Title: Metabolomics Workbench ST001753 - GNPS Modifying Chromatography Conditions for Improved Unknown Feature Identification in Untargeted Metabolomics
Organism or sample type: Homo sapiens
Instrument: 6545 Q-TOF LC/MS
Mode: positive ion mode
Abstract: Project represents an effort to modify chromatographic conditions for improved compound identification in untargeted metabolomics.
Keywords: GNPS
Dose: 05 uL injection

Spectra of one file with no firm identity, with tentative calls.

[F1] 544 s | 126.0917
	126.0909/451 C7H12NO+ (precursor)
	98.0601/999 C5H8NO+ (loss of C2H4)
	97.9320/68
	84.9592/86
	84.9376/25
	70.0656/488 C4H8N+ (loss of C3H4O)
	69.0343/203 C4H5O+ (loss of C3H7N)
	68.0506/47
	41.0389/99 C3H5+ (loss of C4H7NO)
	40.9870/24
	40.9701/68
Result: Ion formula probably C7H12NO+. This spectrum alone may not be enough to confirm it. Estimated probability 0.84.
Candidates for C7H13NO2 [M+H-H2O]+, with the chance of each: 25% 1-(3-hydroxypropyl)pyrrolidin-2-one, O=C1CCCN1CCCO | 75% not listed

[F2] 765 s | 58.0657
	43.0422/440
	42.0340/999 C2H4N+ (loss of CH4)
Result: Ion formula probably C3H8N+. Estimated probability 0.72.
Candidates, with the chance of each: 7% Allylamine, C=CCN as [M+H]+ | 5% 1-Amino-2-propanol, CC(O)CN as [M+H-H2O]+ | 5% Propyleneimine, CC1CN1 as [M+H]+ | 4% Azetidine, C1CNC1 as [M+H]+ | 79% not listed

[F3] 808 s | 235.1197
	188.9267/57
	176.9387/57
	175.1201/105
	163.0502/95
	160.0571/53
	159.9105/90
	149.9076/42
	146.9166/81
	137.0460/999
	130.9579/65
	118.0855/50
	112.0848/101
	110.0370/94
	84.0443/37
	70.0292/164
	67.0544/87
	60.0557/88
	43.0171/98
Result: Fragments with one fitting formula: 137.0460 C5H5N4O+, 70.0292 C3H4NO+, 67.0544 C5H7+. Ranked ion formulas (unconfirmed): C11H15N4O2+, score 0.21. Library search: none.

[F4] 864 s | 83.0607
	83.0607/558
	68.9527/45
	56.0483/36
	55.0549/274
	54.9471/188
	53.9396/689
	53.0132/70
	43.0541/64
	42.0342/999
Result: Ion formula C4H7N2+; adduct and structure open.

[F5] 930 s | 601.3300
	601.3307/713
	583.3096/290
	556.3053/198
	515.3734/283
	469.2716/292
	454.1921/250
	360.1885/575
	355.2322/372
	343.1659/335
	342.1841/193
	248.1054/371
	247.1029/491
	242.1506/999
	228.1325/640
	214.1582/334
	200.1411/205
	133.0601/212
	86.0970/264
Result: Losses from the precursor: CH3NO to 556.3053. No confident formula. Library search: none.

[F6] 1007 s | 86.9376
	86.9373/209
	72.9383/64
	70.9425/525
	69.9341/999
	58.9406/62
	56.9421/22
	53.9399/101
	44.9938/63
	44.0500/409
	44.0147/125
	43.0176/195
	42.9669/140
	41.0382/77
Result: No confident formula. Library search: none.

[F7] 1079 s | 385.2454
	366.7646/198
	361.8025/312
	309.9225/197
	270.1659/169
	254.1470/159
	240.9578/264
	235.0596/217
	231.1686/401
	226.1542/376 C11H20N3O2+ (loss of C7H13NO3)
	226.0508/161
	181.0716/245 C7H9N4O2+
	158.9733/169
	157.0955/180
	156.0860/169
	155.0812/774 C7H11N2O2+
	129.1024/204 C6H13N2O+
	127.0861/294 C6H11N2O+
	70.0650/999 C4H8N+
Result: C18H33N4O5+; most likely C18H32N4O5 as [M+H]+. No structure assigned. Estimated probability 0.83.
Candidates for C18H32N4O5 [M+H]+, with the chance of each: 5% CCCC(NC(=O)CNC(=O)C1CCCN1)C(=O)NC(CC(C)C)C(=O)O (in silico) | 4% CC(C)CC(NC(=O)C(NC(=O)CNC(=O)C1CCCN1)C(C)C)C(=O)O (in silico) | 4% CCC(C)C(NC(=O)C(NC(=O)CNC(=O)C1CCCN1)C(C)C)C(=O)O (in silico) | 87% not listed

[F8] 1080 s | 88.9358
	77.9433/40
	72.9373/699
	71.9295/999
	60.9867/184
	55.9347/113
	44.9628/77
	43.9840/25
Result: Reads as inorganic or metal-containing ion. Estimated probability 0.65.

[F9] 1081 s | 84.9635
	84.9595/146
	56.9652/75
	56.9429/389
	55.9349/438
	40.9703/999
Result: Reads as inorganic or metal-containing ion. Estimated probability 0.80.

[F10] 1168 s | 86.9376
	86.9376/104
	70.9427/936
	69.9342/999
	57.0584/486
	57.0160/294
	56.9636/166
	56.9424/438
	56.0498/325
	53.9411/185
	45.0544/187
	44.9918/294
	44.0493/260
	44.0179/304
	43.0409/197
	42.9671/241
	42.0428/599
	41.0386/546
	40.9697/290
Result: No confident formula. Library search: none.

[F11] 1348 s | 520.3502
	520.3486/999 C27H46N5O5+ (precursor)
	502.3303/15
	407.2630/43
	374.2393/28 C16H32N5O5+ (loss of C11H14)
	357.1124/18
	295.1849/85
	294.1798/535
	277.1718/36
	276.1716/35
	228.1734/21
	227.1751/253 C12H23N2O2+
	199.1797/87 C11H23N2O+
	147.1134/161 C6H15N2O2+
	129.1022/84 C6H13N2O+
	121.0835/27
	120.0804/104 C8H10N+
	86.0969/68 C5H12N+
	84.0808/106 C5H10N+
Result: C27H46N5O5+; most likely C27H45N5O5 as [M+H]+. No structure assigned. Estimated probability 0.99.
Candidates for C27H45N5O5 [M+H]+, with the chance of each: 5% CCCCC(N)C(=O)NC(CC(C)C)C(=O)NC(Cc1ccccc1)C(=O)NC(CCCCN)C(=O)O | 5% CCC(C)C(N)C(=O)NC(CC(C)C)C(=O)NC(Cc1ccccc1)C(=O)NC(CCCCN)C(=O)O (in silico) | 3% CCC(C)C(N)C(=O)NC(C(=O)NC(Cc1ccccc1)C(=O)NC(CCCCN)C(=O)O)C(C)CC (in silico) | 3% CC(C)CC(N)C(=O)NC(CC(C)C)C(=O)NC(Cc1ccccc1)C(=O)NC(CCCCN)C(=O)O (in silico) | 3% CCC(C)C(NC(=O)C(N)CC(C)C)C(=O)NC(Cc1ccccc1)C(=O)NC(CCCCN)C(=O)O (in silico) | 81% not listed

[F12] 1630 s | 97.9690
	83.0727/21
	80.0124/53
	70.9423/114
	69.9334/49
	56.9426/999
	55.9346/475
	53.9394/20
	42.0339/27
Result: Reads as inorganic or metal-containing ion. Estimated probability 0.80.

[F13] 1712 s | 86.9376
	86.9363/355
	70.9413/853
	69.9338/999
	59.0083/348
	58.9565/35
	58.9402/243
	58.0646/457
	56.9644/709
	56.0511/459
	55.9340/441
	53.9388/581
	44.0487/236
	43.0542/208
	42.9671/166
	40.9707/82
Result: No confident formula. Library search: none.

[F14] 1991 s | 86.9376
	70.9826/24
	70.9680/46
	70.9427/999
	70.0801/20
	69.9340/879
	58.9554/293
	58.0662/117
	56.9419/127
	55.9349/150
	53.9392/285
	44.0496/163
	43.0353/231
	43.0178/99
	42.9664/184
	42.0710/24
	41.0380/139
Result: No confident formula. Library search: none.

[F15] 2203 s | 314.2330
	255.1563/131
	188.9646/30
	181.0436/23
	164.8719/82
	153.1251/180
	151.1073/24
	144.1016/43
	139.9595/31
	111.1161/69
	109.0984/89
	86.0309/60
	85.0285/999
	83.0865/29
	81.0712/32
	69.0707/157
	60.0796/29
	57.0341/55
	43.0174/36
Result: Fragments with one fitting formula: 85.0285 C4H5O2+. Ranked ion formulas (unconfirmed): C17H32NO4+, score 0.12. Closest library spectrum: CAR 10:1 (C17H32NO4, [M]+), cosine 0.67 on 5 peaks; too weak to name it.
